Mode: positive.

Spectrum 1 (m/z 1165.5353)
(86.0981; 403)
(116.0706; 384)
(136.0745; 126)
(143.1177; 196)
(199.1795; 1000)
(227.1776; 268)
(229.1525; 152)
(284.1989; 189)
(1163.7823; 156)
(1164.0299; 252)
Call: Low-mass fragments fit 143.1177 C7H15N2O+, 116.0706 C5H10NO2+. No formula scored well. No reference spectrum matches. RT 324 s.

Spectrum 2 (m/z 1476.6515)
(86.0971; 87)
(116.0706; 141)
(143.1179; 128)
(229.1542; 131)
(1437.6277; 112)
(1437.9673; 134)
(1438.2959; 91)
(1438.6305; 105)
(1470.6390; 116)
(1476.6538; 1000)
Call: Low-mass fragments fit 143.1179 C7H15N2O+, 116.0706 C5H10NO2+, 86.0971 C5H12N+. Commonly read as 86.0971 (leucine or isoleucine immonium), though other structures fit. No formula scored well. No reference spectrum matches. RT 315 s.

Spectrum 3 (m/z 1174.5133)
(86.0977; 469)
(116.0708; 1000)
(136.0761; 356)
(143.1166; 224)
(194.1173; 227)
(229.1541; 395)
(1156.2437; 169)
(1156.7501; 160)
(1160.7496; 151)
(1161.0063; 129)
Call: Low-mass fragments fit 136.0761 C8H10NO+, 116.0708 C5H10NO2+. Commonly read as 136.0761 (tyrosine immonium), though other structures fit. No formula scored well. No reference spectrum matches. RT 301 s.

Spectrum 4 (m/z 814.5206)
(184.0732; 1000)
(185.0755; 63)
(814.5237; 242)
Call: Ion formula probably C43H77NO11P+. Likely class: Glycerophospholipids. RT 487 s.
Fragment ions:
- 814.5237 precursor
- 184.0732 C5H15NO4P+

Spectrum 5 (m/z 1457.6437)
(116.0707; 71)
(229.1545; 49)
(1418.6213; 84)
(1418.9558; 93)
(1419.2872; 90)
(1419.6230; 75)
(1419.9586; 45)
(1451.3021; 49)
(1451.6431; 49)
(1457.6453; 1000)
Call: Low-mass fragments fit 116.0707 C5H10NO2+. No formula scored well. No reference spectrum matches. RT 313 s.

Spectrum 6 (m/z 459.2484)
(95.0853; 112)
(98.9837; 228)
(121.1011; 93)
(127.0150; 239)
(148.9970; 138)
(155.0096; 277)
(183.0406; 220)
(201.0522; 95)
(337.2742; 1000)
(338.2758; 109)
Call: Low-mass fragments fit 121.1011 C9H13+, 95.0853 C7H11+. No formula scored well. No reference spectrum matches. RT 446 s.

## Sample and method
Source: Solanum lycopersicum
MS platform: maXis
Study design: Tomato samples from different sources (grocery store, farmer's market, home garden), product types (fresh, canned, sundried) and ripening days were profiled by untargeted LC-MS/MS for a food metabolomics class. The design allows comparison of storage time and product type.
Time: day 0
Treatment: fresh
Method: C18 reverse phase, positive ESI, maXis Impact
Extract: ethanol-water (19:1)
Material: tomato fruit
Strain: cherry tomato
Setting: Grocery Store
Organic: yes
Study: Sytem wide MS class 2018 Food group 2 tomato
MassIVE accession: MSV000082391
